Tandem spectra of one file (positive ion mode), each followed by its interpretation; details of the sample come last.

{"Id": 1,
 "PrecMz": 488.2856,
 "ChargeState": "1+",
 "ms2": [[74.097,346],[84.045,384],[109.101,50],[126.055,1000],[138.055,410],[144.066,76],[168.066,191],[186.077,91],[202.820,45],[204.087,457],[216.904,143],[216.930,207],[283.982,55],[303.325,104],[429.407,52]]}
Best ion formula, uncertain: C24H42NO9+. RT 429 s.
Assigned peaks: 74.097 C4H12N+; 84.045 C4H6NO+; 109.101 C8H13+; 126.055 C6H8NO2+; 138.055 C7H8NO2+; 144.066 C6H10NO3+; 168.066 C8H10NO3+; 186.077 C8H12NO4+; 204.087 C8H14NO5+

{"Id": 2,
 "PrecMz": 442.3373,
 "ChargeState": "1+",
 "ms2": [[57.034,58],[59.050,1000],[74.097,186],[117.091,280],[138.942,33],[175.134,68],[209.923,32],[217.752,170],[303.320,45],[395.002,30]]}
[M+NH4]+ of C21H44O8; best candidate, uncertain: PPG (7), CC(O)COC(C)COC(C)COC(C)COC(C)COC(C)COC(C)CO. Likely class: Organooxygen compounds. RT 468 s.
Chance of each structure for C21H44O8 [M+NH4]+: PPG (7), CC(O)COC(C)COC(C)COC(C)COC(C)COC(C)COC(C)CO (0.59); CC(O)COCC(C)OCC(C)OCC(C)OCC(C)OCC(C)OCC(C)O (0.07); something else (0.34)
Assigned peaks: 57.034 C3H5O+; 59.050 C3H7O+; 117.091 C6H13O2+; 175.134 C9H19O3+

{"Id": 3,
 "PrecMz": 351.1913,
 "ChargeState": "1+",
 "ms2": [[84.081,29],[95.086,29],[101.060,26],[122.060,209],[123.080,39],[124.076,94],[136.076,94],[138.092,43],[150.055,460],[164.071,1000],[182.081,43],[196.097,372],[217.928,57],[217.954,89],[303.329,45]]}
Best ion formula, uncertain: C18H27N2O5+. RT 431 s.
Assigned peaks: 122.060 C7H8NO+; 124.076 C7H10NO+; 136.076 C8H10NO+; 138.092 C8H12NO+; 150.055 C8H8NO2+; 164.071 C9H10NO2+ loss of C9H17NO3; 182.081 C9H12NO3+ loss of C9H15NO2; 196.097 C10H14NO3+ loss of C8H13NO2

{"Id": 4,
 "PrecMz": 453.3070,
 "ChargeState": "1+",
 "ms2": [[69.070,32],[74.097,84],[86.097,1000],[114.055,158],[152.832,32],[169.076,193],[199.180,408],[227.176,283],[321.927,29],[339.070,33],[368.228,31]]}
Best ion formula, uncertain: C23H41N4O5+. RT 455 s.
Assigned peaks: 74.097 C4H12N+; 86.097 C5H12N+; 114.055 C5H8NO2+; 169.076 C11H9N2+; 199.180 C11H23N2O+; 227.176 C12H23N2O2+

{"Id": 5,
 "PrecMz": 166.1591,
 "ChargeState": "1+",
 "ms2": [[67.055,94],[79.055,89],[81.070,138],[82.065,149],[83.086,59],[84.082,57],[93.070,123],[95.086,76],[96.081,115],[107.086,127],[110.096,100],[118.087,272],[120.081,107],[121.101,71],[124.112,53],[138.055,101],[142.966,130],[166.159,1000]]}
Best ion formula, uncertain: C11H20N+. Possibly formed in the source. RT 457 s.
Assigned peaks: 67.055 C5H7+ loss of C6H13N; 79.055 C6H7+ loss of C5H13N; 81.070 C6H9+ loss of C5H11N; 82.065 C5H8N+ loss of C6H12; 83.086 C6H11+ loss of C5H9N; 84.082 C5H10N+ loss of C6H10; 93.070 C7H9+ loss of C4H11N; 95.086 C7H11+ loss of C4H9N; 96.081 C6H10N+ loss of C5H10; 107.086 C8H11+ loss of C3H9N; 110.096 C7H12N+ loss of C4H8; 121.101 C9H13+ loss of C2H7N; 124.112 C8H14N+ loss of C3H6; 166.159 precursor

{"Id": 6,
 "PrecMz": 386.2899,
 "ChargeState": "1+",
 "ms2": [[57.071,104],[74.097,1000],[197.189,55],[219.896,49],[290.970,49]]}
Best ion formula, uncertain: C21H40NO5+. RT 454 s.
Assigned peaks: 57.071 C4H9+; 74.097 C4H12N+

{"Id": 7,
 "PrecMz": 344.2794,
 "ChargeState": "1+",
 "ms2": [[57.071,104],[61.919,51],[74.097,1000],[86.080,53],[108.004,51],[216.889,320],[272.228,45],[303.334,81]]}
Best ion formula, uncertain: C19H38NO4+. RT 451 s.
Assigned peaks: 57.071 C4H9+; 74.097 C4H12N+

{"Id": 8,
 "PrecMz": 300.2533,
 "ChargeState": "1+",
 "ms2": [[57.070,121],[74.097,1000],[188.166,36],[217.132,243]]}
Ion C17H34NO3+, likely [M+H]+ of C17H33NO3; structure open. RT 460 s.
Assigned peaks: 57.070 C4H9+; 74.097 C4H12N+

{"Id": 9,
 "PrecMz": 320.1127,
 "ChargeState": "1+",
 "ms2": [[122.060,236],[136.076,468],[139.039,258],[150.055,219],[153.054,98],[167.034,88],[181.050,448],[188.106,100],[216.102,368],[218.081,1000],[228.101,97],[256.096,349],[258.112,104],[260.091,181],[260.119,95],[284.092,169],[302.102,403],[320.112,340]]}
Ion C16H18NO6+, likely [M+H]+ of C16H17NO6; structure open. RT 424 s.
Assigned peaks: 122.060 C7H8NO+ loss of C9H10O5; 136.076 C8H10NO+ loss of C8H8O5; 139.039 C7H7O3+ loss of C9H11NO3; 150.055 C8H8NO2+ loss of C8H10O4; 153.054 C8H9O3+ loss of C8H9NO3; 167.034 C8H7O4+ loss of C8H11NO2; 181.050 C9H9O4+ loss of C7H9NO2; 216.102 C13H14NO2+ loss of C3H4O4; 218.081 C12H12NO3+ loss of C4H6O3; 228.101 C14H14NO2+ loss of C2H4O4; 258.112 C15H16NO3+ loss of CH2O3; 284.092 C16H14NO4+ loss of 2 H2O; 320.112 precursor

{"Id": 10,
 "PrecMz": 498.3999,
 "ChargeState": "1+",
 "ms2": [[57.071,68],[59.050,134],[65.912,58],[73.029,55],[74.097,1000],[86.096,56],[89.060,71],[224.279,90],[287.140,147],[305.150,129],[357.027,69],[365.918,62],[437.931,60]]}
Small ions: 89.060 C4H9O2+, 86.096 C5H12N+, 74.097 C4H12N+, 73.029 C3H5O2+, 59.050 C3H7O+. RT 463 s.

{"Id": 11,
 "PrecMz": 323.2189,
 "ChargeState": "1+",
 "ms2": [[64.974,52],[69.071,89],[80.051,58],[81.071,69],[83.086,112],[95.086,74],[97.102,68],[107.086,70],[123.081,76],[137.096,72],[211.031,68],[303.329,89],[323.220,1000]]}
Best ion formula, uncertain: C17H32NaO4+. The call may need more than this one scan. RT 463 s.
Assigned peaks: 69.071 C5H9+; 81.071 C6H9+; 83.086 C6H11+; 95.086 C7H11+; 97.102 C7H13+; 107.086 C8H11+; 123.081 C8H11O+; 137.096 C9H13O+ loss of C8H19NaO3; 323.220 precursor

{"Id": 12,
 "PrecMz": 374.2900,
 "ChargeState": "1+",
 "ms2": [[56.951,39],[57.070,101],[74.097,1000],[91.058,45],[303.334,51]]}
Best ion formula, uncertain: C20H40NO5+. RT 450 s.
Assigned peaks: 57.070 C4H9+; 74.097 C4H12N+

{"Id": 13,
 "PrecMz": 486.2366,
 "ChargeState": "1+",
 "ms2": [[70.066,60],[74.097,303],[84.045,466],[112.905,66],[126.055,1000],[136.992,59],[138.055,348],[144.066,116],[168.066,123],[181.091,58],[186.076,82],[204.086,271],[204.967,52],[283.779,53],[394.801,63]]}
Small ions: 168.066 C8H10NO3+, 144.066 C6H10NO3+, 138.055 C7H8NO2+, 126.055 C6H8NO2+, 84.045 C4H6NO+, 74.097 C4H12N+, 70.066 C4H8N+. Possible markers: 84.045 (glutamate or glutamine fragment). RT 464 s.

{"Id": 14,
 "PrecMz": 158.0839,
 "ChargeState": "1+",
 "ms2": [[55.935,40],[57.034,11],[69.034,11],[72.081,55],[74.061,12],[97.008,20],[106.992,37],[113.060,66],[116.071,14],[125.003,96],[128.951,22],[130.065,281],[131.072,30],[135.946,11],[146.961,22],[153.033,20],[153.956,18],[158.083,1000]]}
Neutral losses: HCN to 131.072. Small ions: 130.065 C9H8N+. Possible markers: 130.065 (indole methylene). RT 419 s.

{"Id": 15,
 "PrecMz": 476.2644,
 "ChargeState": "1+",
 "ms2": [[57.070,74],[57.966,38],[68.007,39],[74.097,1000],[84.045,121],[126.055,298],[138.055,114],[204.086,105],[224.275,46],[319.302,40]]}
Ranked ion formulas (unconfirmed): C26H38NO7+ 0.80. If C26H38NO7+: fragment formulas: 204.086 C8H14NO5+, 57.070 C4H9+. RT 461 s.

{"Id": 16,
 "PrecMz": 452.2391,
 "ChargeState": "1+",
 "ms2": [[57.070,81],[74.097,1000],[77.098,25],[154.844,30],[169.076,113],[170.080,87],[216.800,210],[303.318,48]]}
Small ions: 74.097 C4H12N+, 57.070 C4H9+. RT 426 s.

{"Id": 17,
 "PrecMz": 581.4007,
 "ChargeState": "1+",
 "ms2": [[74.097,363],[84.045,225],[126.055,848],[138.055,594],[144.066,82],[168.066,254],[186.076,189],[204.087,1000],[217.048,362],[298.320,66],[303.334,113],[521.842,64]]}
Small ions: 168.066 C8H10NO3+, 144.066 C6H10NO3+, 138.055 C7H8NO2+, 126.055 C6H8NO2+, 84.045 C4H6NO+, 74.097 C4H12N+. Possible markers: 84.045 (glutamate or glutamine fragment). RT 421 s.

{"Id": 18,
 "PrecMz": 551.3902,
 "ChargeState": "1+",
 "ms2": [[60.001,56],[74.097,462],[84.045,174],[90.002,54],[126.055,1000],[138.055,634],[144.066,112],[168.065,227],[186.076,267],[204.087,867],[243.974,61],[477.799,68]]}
Small ions: 144.066 C6H10NO3+, 138.055 C7H8NO2+, 126.055 C6H8NO2+, 84.045 C4H6NO+, 74.097 C4H12N+. Possible markers: 84.045 (glutamate or glutamine fragment). RT 444 s.

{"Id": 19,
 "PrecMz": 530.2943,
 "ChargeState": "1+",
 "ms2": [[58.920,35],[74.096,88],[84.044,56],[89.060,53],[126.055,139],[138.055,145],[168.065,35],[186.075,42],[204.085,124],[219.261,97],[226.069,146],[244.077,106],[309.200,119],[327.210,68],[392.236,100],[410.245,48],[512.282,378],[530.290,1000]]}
Small ions: 138.055 C7H8NO2+, 126.055 C6H8NO2+, 89.060 C4H9O2+, 84.044 C4H6NO+, 74.096 C4H12N+. RT 424 s.

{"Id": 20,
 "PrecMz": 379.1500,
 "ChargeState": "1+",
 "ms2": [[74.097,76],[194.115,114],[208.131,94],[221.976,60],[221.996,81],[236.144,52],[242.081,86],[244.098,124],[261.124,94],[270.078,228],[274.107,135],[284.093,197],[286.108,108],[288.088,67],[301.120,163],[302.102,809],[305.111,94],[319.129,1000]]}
Best ion formula, uncertain: C18H23N2O7+. RT 426 s.
Assigned peaks: 74.097 C4H12N+; 236.144 C17H18N+ loss of CH5NO7; 242.081 C14H12NO3+ loss of C4H11NO4; 244.098 C14H14NO3+ loss of C4H9NO4; 261.124 C14H17N2O3+ loss of C4H6O4; 274.107 C15H16NO4+ loss of C3H7NO3; 284.093 C16H14NO4+ loss of C2H9NO3; 286.108 C16H16NO4+ loss of C2H7NO3; 288.088 C15H14NO5+ loss of C3H9NO2; 302.102 C16H16NO5+ loss of C2H7NO2; 319.129 C16H19N2O5+ loss of C2H4O2

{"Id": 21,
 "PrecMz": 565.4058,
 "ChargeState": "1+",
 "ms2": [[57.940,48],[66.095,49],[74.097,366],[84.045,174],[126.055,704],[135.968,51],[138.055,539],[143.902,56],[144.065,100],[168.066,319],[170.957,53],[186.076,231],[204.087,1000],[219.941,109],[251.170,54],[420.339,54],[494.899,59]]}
Small ions: 168.066 C8H10NO3+, 138.055 C7H8NO2+, 126.055 C6H8NO2+, 84.045 C4H6NO+, 74.097 C4H12N+. Possible markers: 84.045 (glutamate or glutamine fragment). RT 469 s.

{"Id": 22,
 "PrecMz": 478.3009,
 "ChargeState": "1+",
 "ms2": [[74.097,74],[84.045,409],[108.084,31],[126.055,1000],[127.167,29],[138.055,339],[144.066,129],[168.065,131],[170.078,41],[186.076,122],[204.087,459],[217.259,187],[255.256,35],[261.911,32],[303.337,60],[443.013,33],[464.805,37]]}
Ranked ion formulas (unconfirmed): C23H44NO9+ 0.65. If C23H44NO9+: assigned ions: 204.087 C8H14NO5+, 186.076 C8H12NO4+, 168.065 C8H10NO3+. RT 446 s.

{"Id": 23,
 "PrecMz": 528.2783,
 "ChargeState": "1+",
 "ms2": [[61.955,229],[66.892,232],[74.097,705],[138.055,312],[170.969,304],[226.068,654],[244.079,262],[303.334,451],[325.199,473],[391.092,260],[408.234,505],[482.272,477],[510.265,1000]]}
Neutral losses: C8H13NO5 to 325.199. Small ions: 138.055 C7H8NO2+, 74.097 C4H12N+. RT 429 s.

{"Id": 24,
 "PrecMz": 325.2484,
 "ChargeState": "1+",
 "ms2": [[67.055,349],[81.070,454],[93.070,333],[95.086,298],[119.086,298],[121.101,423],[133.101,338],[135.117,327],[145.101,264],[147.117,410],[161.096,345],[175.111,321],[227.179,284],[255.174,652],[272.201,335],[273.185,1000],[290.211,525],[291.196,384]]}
Best ion formula, uncertain: C18H33N2O3+. The call may need more than this one scan. RT 475 s.
Assigned peaks: 67.055 C5H7+; 81.070 C6H9+; 93.070 C7H9+; 95.086 C7H11+; 119.086 C9H11+; 121.101 C9H13+; 133.101 C10H13+ loss of C8H20N2O3; 135.117 C10H15+ loss of C8H18N2O3; 145.101 C11H13+ loss of C7H20N2O3; 147.117 C11H15+ loss of C7H18N2O3; 161.096 C11H13O+ loss of C7H20N2O2; 175.111 C12H15O+ loss of C6H18N2O2; 272.201 C18H26NO+ loss of 2 H2O + NH3; 290.211 C18H28NO2+ loss of H2O + NH3

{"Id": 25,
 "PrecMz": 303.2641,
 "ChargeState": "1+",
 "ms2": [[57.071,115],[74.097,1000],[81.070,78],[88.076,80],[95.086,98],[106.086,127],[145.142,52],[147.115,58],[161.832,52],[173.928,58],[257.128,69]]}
Ranked ion formulas (unconfirmed): C16H35N2O3+ 0.71. Top candidate: [M+H]+ of C16H34N2O3. If C16H35N2O3+: main product ions: 106.086 C4H12NO2+, 95.086 C7H11+, 88.076 C4H10NO+, 81.070 C6H9+, 74.097 C4H12N+, 57.071 C4H9+. RT 458 s.

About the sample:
Source: Tolypothrix tenuis SAG 94.79
Mass spectrometer: Q Exactive HF
Study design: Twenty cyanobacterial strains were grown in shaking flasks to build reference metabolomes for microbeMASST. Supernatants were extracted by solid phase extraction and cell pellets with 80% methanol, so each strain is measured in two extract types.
Sample: material: culture supernatant; setting: shaking flask culture; extract: solid phase extraction
Data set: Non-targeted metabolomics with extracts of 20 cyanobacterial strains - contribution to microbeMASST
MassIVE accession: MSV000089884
